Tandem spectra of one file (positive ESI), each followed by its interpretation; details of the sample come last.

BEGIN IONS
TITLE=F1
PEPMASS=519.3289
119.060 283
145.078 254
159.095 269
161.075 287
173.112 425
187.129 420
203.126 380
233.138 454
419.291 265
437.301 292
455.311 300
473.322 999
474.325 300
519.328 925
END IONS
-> Mass differences fit CH2O2 to 473.322, CH2O2 + H2O to 455.311. No formula scored well. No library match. Observed at 229 s.

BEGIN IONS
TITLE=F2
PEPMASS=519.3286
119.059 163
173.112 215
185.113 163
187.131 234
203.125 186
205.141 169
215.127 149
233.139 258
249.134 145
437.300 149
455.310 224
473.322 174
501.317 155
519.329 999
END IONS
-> Mass differences fit H2O to 501.317, CH2O2 to 473.322. No formula scored well. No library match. Observed at 231 s.

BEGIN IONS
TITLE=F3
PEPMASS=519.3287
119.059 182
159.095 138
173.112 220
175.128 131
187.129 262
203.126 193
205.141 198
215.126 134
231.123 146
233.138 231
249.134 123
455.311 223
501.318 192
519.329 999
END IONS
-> Mass differences fit H2O to 501.318, CH2O2 + H2O to 455.311. No formula scored well. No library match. Observed at 233 s.

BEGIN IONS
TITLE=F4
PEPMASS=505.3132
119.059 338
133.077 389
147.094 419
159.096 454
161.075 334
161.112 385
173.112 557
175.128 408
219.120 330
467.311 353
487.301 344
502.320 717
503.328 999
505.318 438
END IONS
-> Mass differences fit H2O to 487.301. No formula scored well. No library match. Observed at 233 s.

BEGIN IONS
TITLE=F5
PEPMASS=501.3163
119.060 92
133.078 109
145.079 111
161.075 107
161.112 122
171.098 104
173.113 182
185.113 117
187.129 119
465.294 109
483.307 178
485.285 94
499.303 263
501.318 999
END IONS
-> Mass differences fit 2 H2O to 465.294. By mass alone: 119.060 C7H7N2+. No formula scored well. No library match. Observed at 234 s.

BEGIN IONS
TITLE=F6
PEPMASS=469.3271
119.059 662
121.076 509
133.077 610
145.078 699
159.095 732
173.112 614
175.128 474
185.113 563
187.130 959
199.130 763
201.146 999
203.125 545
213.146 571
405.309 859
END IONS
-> By mass alone: 121.076 C7H9N2+. No formula scored well. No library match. Observed at 237 s.

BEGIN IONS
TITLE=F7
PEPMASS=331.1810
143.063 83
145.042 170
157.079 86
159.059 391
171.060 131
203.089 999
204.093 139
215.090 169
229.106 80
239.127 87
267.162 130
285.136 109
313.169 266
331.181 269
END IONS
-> Candidate ion formulas, none certain: C14H27N4O3S+ 0.35. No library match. Observed at 238 s.

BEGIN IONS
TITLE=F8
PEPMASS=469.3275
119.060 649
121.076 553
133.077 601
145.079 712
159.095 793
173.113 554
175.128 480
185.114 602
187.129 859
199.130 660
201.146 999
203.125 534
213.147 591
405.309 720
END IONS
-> By mass alone: 121.076 C7H9N2+. No formula scored well. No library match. Observed at 239 s.

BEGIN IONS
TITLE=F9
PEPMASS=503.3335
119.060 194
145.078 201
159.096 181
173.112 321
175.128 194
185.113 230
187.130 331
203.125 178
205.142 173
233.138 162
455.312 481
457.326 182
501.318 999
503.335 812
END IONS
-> Mass differences fit CH2O2 to 457.326. No formula scored well. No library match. Observed at 240 s.

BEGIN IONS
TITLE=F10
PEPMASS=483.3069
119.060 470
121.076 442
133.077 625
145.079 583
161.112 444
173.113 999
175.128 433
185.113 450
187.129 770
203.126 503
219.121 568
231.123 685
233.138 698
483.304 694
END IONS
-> By mass alone: 121.076 C7H9N2+. No formula scored well. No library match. Observed at 240 s.

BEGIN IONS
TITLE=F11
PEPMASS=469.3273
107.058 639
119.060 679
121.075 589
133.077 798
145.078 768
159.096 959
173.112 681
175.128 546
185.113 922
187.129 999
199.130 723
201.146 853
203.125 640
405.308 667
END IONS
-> By mass alone: 119.060 C7H7N2+. No formula scored well. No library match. Observed at 241 s.

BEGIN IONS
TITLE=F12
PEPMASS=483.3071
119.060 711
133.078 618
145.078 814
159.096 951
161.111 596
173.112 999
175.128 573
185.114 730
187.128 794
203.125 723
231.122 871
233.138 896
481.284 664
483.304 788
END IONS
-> By mass alone: 119.060 C7H7N2+. No formula scored well. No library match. Observed at 241 s.

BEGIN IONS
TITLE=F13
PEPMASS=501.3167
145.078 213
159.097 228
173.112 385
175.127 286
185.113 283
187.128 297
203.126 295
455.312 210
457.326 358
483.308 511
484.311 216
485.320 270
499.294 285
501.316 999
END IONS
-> Mass differences fit CO2 to 457.326. No formula scored well. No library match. Observed at 243 s.

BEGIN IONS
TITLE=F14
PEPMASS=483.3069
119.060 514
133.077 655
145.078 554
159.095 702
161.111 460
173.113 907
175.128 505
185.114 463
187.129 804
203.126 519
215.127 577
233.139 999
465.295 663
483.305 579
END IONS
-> Mass differences fit H2O to 465.295. By mass alone: 119.060 C7H7N2+. No formula scored well. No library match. Observed at 243 s.

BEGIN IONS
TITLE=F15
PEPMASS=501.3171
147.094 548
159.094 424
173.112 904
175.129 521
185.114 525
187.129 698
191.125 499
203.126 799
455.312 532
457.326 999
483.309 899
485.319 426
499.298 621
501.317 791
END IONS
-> Mass differences fit CO2 to 457.326, CH2O2 to 455.312. No formula scored well. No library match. Observed at 244 s.

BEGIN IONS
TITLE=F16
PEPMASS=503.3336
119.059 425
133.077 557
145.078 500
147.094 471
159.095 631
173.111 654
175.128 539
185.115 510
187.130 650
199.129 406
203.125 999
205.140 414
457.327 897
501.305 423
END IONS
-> Mass differences fit CH2O2 to 457.327. No formula scored well. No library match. Observed at 246 s.

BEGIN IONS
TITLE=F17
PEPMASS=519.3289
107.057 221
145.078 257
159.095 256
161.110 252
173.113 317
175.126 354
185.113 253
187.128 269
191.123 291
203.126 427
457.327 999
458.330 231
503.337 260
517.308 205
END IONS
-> No formula scored well. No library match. Observed at 246 s.

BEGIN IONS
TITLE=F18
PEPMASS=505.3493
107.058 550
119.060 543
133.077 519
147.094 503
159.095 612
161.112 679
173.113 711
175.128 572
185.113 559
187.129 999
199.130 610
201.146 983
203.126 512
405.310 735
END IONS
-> No formula scored well. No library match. Observed at 250 s.

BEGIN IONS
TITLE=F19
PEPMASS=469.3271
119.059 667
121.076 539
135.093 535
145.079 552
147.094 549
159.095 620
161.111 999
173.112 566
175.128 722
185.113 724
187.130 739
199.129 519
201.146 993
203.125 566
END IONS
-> By mass alone: 121.076 C7H9N2+. No formula scored well. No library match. Observed at 251 s.

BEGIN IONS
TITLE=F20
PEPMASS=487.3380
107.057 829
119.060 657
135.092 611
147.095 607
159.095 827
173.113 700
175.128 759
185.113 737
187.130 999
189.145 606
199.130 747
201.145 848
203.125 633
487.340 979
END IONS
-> No formula scored well. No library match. Observed at 251 s.

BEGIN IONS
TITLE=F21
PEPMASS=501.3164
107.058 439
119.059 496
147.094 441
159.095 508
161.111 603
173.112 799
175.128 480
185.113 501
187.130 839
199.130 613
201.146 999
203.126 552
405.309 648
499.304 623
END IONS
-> No formula scored well. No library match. Observed at 252 s.

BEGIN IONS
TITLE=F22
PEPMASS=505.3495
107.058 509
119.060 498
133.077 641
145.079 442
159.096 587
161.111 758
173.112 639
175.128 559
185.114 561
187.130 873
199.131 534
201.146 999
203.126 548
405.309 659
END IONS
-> No formula scored well. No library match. Observed at 252 s.

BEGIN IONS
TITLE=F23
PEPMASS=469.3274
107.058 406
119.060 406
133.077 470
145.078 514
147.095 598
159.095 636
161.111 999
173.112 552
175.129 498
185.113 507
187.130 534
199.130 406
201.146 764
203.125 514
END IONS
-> By mass alone: 119.060 C7H7N2+. No formula scored well. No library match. Observed at 252 s.

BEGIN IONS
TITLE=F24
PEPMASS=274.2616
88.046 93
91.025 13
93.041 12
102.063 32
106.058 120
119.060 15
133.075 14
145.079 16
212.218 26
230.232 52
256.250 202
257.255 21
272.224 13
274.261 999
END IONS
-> Mass differences fit H2O to 256.250. No formula scored well. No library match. Observed at 254 s.

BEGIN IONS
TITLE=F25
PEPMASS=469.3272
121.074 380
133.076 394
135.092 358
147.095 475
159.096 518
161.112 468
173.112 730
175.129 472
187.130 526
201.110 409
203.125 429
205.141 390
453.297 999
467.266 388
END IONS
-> By mass alone: 133.076 C8H9N2+. No formula scored well. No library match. Observed at 255 s.

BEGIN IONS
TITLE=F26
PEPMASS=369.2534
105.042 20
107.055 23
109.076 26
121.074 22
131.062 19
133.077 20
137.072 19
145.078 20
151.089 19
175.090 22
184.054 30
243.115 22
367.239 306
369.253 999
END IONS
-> By mass alone: 133.077 C8H9N2+, 109.076 C6H9N2+. No formula scored well. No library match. Observed at 257 s.

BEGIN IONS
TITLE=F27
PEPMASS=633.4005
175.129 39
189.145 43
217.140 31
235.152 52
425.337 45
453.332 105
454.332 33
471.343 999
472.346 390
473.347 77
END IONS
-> Tentative composition C36H57O9+. Another ion of the same compound would help confirm this. Observed at 258 s.

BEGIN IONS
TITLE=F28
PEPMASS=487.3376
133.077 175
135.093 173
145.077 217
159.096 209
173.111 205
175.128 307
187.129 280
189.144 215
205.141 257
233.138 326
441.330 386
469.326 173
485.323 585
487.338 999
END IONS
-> Mass differences fit H2O to 469.326. No formula scored well. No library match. Observed at 261 s.

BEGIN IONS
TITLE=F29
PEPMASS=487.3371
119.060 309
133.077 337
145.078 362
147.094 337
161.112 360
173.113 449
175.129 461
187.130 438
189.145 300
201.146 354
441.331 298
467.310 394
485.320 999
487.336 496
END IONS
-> Mass differences fit CH2O2 to 441.331. No formula scored well. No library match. Observed at 265 s.

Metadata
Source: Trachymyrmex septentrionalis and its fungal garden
Mass spectrometer: impact HD
Study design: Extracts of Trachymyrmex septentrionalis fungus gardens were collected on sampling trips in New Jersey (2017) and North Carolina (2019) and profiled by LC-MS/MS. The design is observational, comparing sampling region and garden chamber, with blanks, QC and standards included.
Material: fungus garden
Extract: dichloromethane:methanol 2:1
Latitude and longitude as deposited: 39.87 N, 74.53 W
Study: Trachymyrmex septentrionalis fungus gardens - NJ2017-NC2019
